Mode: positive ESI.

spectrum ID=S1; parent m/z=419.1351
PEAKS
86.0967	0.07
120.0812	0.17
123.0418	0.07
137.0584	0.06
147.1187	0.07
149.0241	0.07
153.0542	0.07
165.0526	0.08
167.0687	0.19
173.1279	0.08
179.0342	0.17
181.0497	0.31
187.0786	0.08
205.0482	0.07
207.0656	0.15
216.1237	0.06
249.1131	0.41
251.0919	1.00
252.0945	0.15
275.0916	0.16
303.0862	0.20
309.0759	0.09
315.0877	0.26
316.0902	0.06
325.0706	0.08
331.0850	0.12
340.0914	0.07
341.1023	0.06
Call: Fragments with one fitting formula: 120.0812 C8H10N+, 86.0967 C5H12N+. Often a marker: 120.0812 (phenylalanine immonium); isomers are possible. Candidate ion formulas, none certain: C22H19N4O5+ 0.15. RT = 3.9 min

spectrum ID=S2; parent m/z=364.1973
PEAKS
86.0973	0.06 C5H12N+
96.0450	0.05 C5H6NO+
117.0685	0.06
120.0805	0.11 C8H10N+
122.0583	0.05
124.0759	0.10 C7H10NO+
128.1065	0.23 C7H14NO+
135.0809	0.07 C9H11O+
152.1066	0.06 C9H14NO+
160.1331	0.09 C8H18NO2+
164.1066	0.79 C10H14NO+
165.1115	0.06
169.0483	0.09 C8H9O4+
180.0648	0.16 C9H10NO3+
180.1017	0.06 C10H14NO2+
210.1141	0.10
236.1287	0.21 C13H18NO3+
238.1437	1.00 C13H20NO3+
239.1469	0.12
244.1159	0.05
254.1423	0.14
266.1752	0.27 C15H24NO3+ loss of CH6O5
272.1501	0.46 C13H22NO5+ loss of C3H8O3
310.1638	0.19 C16H24NO5+ loss of 3 H2O
328.1754	0.47 C16H26NO6+ loss of 2 H2O
329.1790	0.08
346.1866	0.10 C16H28NO7+ loss of H2O
364.1970	0.07 C16H30NO8+ precursor
Call: Likely formula C16H29NO8 ([M+H]+, ion C16H30NO8+). Estimated probability 0.77. RT = 4.0 min

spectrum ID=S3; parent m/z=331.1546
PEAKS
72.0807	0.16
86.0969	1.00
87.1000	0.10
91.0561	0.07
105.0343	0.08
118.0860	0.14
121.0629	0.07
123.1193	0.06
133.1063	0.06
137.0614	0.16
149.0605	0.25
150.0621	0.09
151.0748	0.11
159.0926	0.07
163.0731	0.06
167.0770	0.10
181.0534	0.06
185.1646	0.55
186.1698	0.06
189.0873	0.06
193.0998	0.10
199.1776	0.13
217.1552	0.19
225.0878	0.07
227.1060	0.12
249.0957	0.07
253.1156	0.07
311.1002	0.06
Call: Fragments with one fitting formula: 118.0860 C5H12NO2+, 86.0969 C5H12N+, 72.0807 C4H10N+. Often a marker: 86.0969 (leucine or isoleucine immonium); isomers are possible. RT = 3.6 min

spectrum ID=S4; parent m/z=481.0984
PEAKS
85.0287	0.05 C4H5O2+
123.1174	0.17 C9H15+
124.1207	0.04
133.0494	0.09 C5H9O4+
136.0783	0.05
137.0600	0.13 C8H9O2+
145.0505	0.04
147.0444	0.05 C9H7O2+
151.0746	0.06 C9H11O2+
151.1119	0.08 C10H15O+
153.0517	0.05
161.0592	0.10 C10H9O2+
163.0729	0.13
165.0545	0.06 C9H9O3+
169.1201	0.04
181.0513	0.05
181.0874	0.04
189.0925	0.15
191.0730	0.04
207.1001	0.13 C12H15O3+
271.0794	0.23 C12H15O7+
283.1548	0.05
287.1272	0.05 C17H19O4+
312.1126	0.05
317.0689	0.08
319.0455	1.00 C15H11O8+
320.0477	0.17
Call: [M+H]+ of C21H20O13; probably Myricetin-3-O-galactoside, O=c1c(OC2OC(CO)C(O)C(O)C2O)c(-c2cc(O)c(O)c(O)c2)oc2cc(O)cc(O)c12 or a near isomer. Class: Flavonoids. Estimated probability 0.86. RT = 3.6 min.
Candidates for C21H20O13 [M+H]+, with the chance of each: Myricetin-3-O-galactoside, O=c1c(OC2OC(CO)C(O)C(O)C2O)c(-c2cc(O)c(O)c(O)c2)oc2cc(O)cc(O)c12: 0.31; something else: 0.69

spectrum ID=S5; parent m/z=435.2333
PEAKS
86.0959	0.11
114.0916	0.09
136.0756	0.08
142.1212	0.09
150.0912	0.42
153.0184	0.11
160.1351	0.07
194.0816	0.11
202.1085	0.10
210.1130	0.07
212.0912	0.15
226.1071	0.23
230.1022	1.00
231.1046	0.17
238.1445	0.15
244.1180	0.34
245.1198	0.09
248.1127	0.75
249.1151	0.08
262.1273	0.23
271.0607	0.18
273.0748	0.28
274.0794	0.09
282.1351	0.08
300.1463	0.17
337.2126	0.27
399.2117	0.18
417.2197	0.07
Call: Neutral losses: 2 H2O to 399.2117. Candidate ion formulas, none certain: C19H35N2O9+ 0.56. The first would be C19H34N2O9 as [M+H]+. Under C19H35N2O9+: peaks explained: 399.2117 C19H31N2O7+, 337.2126 C18H29N2O4+, 262.1273 C11H20NO6+, 248.1127 C10H18NO6+, 244.1180 C11H18NO5+, 238.1445 C13H20NO3+, 230.1022 C10H16NO5+, 226.1071 C11H16NO4+, 212.0912 C10H14NO4+, 210.1130 C11H16NO3+, 194.0816 C10H12NO3+, 153.0184 C7H5O4+, 150.0912 C9H12NO+, 136.0756 C8H10NO+, 114.0916 C6H12NO+, 86.0959 C5H12N+. RT = 4.0 min

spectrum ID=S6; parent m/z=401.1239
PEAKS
181.0493	0.26 C9H9O4+
190.0622	0.06
205.0501	0.06 C11H9O4+
233.0824	0.05
235.0584	0.08 C12H11O5+
236.0673	0.09
251.0918	1.00 C13H15O5+
252.0946	0.12
266.0573	0.08
267.0642	0.04 C16H11O4+
281.0812	0.08 C17H13O4+
285.0743	0.06 C16H13O5+
299.0529	0.08 C16H11O6+
300.0609	0.05
301.0728	0.06
302.0764	0.04
309.0771	0.08 C18H13O5+ loss of C3H8O3
315.0870	0.32 C17H15O6+ loss of C4H6O2
316.0924	0.09
325.0713	0.14 C18H13O6+ loss of C3H8O2
326.0756	0.07
340.0941	0.08
399.0709	0.04
Call: Tentative composition C21H21O8+. Another ion of the same compound would help confirm this. Estimated probability 0.89. RT = 3.8 min

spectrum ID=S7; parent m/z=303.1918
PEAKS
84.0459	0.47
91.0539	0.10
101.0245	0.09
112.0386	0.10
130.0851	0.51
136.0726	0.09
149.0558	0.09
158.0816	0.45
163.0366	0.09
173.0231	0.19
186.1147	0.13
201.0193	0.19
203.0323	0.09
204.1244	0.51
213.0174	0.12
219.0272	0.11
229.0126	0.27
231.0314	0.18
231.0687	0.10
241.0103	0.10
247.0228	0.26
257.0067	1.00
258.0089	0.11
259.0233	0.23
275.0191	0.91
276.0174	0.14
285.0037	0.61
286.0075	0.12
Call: Fragments with one fitting formula: 158.0816 C7H12NO3+, 112.0386 C5H6NO2+, 91.0539 C7H7+. RT = 3.7 min

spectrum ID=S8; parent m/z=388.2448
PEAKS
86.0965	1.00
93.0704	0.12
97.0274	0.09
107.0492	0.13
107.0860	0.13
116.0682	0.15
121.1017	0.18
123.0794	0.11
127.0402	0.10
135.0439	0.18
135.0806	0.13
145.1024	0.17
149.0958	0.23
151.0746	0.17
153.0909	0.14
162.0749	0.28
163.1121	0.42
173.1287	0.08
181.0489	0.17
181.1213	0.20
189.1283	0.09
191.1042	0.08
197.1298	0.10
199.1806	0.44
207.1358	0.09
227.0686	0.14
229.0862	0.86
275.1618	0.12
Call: Fragments with one fitting formula: 163.1121 C11H15O+, 135.0806 C9H11O+, 121.1017 C9H13+, 107.0860 C8H11+, 93.0704 C7H9+, 86.0965 C5H12N+. Often a marker: 86.0965 (leucine or isoleucine immonium); isomers are possible. RT = 3.7 min

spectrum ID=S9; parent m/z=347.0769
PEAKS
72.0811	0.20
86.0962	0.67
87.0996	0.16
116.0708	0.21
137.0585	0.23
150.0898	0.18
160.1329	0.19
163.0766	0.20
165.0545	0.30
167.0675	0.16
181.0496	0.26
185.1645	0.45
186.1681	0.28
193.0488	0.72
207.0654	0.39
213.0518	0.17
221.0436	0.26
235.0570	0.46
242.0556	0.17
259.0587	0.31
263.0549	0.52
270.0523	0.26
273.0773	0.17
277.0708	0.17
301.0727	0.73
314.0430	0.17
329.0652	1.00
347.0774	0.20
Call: Neutral losses: H2O to 329.0652, CH2O2 to 301.0727, C2H2O3 to 273.0773. Fragments with one fitting formula: 116.0708 C5H10NO2+, 86.0962 C5H12N+, 72.0811 C4H10N+. Often a marker: 86.0962 (leucine or isoleucine immonium); isomers are possible. Candidate ion formulas, none certain: C18H11N4O4+ 0.29. RT = 3.6 min

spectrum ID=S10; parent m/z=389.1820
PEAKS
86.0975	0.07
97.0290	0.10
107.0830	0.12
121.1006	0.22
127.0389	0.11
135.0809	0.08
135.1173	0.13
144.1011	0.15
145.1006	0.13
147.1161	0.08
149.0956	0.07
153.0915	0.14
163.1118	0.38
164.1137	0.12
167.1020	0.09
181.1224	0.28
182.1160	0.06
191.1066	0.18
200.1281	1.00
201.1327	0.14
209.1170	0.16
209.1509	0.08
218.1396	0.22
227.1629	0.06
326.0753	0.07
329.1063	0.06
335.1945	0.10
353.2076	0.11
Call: Neutral losses: C6H12O6 to 209.1170. Fragments with one fitting formula: 163.1118 C11H15O+, 147.1161 C11H15+, 145.1006 C11H13+, 135.1173 C10H15+, 135.0809 C9H11O+, 121.1006 C9H13+, 97.0290 C5H5O2+. Candidate ion formulas, none certain: C19H25N4O5+ 0.14. RT = 3.7 min

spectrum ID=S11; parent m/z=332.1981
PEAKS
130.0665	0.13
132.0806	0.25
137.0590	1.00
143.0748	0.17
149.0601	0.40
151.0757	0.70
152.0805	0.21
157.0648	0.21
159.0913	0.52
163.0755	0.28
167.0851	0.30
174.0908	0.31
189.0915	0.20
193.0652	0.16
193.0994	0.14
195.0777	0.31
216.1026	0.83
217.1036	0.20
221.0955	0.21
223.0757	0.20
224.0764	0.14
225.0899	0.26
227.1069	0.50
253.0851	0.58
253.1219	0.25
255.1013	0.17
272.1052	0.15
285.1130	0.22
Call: Reads as calcium adduct ion (CaC14H32N2O4+). Estimated probability 0.55. RT = 4.3 min

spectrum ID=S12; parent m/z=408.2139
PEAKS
72.0812	0.07 C4H10N+
103.0520	0.05
114.0941	0.05
120.0806	1.00 C8H10N+
121.0650	0.05 C8H9O+
121.0835	0.07
121.1039	0.05
123.0465	0.04
130.0654	0.04 C9H8N+
135.1169	0.05 C10H15+
141.0175	0.05 C6H5O4+
144.0998	0.07
162.0780	0.10
163.1069	0.05 C6H15N2O3+
172.1156	0.19
173.1144	0.06
174.0905	0.05 C11H12NO+
181.1212	0.05 C11H17O2+
216.1011	0.10 C13H14NO2+
217.1351	0.09
219.1502	0.24 C13H19N2O+
229.0877	0.06
234.0787	0.04
262.1112	0.04
280.1207	0.09
290.1013	0.05 C15H16NO5+
Call: Tentative composition C20H30N3O6+. Estimated probability 0.56. RT = 3.7 min

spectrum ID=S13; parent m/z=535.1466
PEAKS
331.0816	1.00 C17H15O7+
332.0856	0.20
369.0970	0.05 C20H17O7+
370.0997	0.11
Call: Tentative composition C25H27O13+. Estimated probability 0.88. RT = 3.8 min

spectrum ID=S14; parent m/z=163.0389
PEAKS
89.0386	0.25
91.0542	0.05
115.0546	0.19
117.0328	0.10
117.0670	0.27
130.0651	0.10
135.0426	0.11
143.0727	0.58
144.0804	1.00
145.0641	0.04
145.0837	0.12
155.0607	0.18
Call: Tentative composition C9H7O3+. Much of the strong signal is not assigned to this ion. RT = 3.9 min

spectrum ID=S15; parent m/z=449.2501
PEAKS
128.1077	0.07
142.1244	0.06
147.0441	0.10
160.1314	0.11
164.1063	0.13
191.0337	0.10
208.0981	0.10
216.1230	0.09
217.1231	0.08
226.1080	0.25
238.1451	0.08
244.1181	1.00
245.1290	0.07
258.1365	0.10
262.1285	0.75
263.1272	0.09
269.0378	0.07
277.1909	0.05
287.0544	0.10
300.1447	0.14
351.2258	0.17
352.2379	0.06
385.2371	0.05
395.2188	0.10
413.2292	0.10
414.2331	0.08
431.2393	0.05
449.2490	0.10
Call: Neutral losses: 2 H2O to 413.2292, 3 H2O to 395.2188. Fragments with one fitting formula: 128.1077 C7H14NO+. Candidate ion formulas, none certain: C20H37N2O9+ 0.47. RT = 4.3 min

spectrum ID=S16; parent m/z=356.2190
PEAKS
70.0664	0.05
84.0429	0.05
86.0969	0.22 C5H12N+
144.1022	1.00 C7H14NO2+
145.1062	0.10
146.1161	0.05
147.0429	0.29
185.1667	0.15
197.1255	0.06
339.0517	0.05
Call: Likely formula C17H29N3O5 ([M+H]+, ion C17H30N3O5+). Estimated probability 0.71. RT = 4.1 min

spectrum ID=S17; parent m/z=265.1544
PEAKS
85.0280	0.06 C4H5O2+
97.0279	0.07 C5H5O2+
120.0810	1.00 C8H10N+
121.0844	0.06
129.0712	0.10
131.0836	0.06
141.0731	0.05
142.0781	0.07
144.0585	0.06
145.0673	0.08
157.0633	0.09
159.0808	0.14 C11H11O+
163.0681	0.07
170.0726	0.05
181.0839	0.06
187.0751	0.11 C12H11O2+ loss of C2H10N2O
194.1132	0.10
204.0788	0.10
249.1115	0.10
Call: Tentative composition C14H21N2O3+. Estimated probability 0.55. RT = 3.8 min.
Candidates for C14H20N2O3 [M+H]+, with the chance of each: Phenylalanylvaline, CC(C)C(NC(=O)C(N)Cc1ccccc1)C(=O)O: 0.10; something else: 0.90

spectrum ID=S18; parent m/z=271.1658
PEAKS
84.0451	0.91 C4H6NO+
86.0972	1.00 C5H12N+
95.0517	0.04
129.0650	0.10 C5H9N2O2+
131.0016	0.05
149.0082	0.06
152.1094	0.04
160.1322	0.38 C8H18NO2+
197.1279	0.40 C10H17N2O2+ loss of C3H6O2
198.1256	0.05
Call: Likely formula C13H22N2O4 ([M+H]+, ion C13H23N2O4+). Estimated probability 0.89. RT = 4.3 min.
Candidates for C13H22N2O4 [M+H]+, with the chance of each: CCOC(=O)C(NC(=O)C1CCC(=O)N1)C(C)CC (in silico): 0.21; something else: 0.79

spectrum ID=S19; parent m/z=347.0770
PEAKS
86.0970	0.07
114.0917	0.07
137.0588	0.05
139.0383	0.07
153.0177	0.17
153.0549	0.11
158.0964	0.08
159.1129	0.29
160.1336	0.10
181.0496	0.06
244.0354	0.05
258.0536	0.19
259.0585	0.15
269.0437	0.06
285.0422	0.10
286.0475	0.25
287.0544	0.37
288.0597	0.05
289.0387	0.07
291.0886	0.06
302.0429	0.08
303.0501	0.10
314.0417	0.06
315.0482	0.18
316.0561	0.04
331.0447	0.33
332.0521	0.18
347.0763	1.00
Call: Neutral losses: C2H4O2 to 287.0544. Fragments with one fitting formula: 158.0964 C11H12N+, 153.0549 C8H9O3+, 114.0917 C6H12NO+, 86.0970 C5H12N+. Often a marker: 86.0970 (leucine or isoleucine immonium); isomers are possible. RT = 4.1 min

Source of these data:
Source given for the study: food metagenome
Mass spectrometer: maXis
Food category: beverage_alcoholic
Setting: liquid
Method: C18 reverse phase UHPLC, ESI positive, Bruker maXis impact HD
Material: beverage
Extract: ethanol-water (9:1)
Project: GFOP - Food - Beverage - Data set 1
Repository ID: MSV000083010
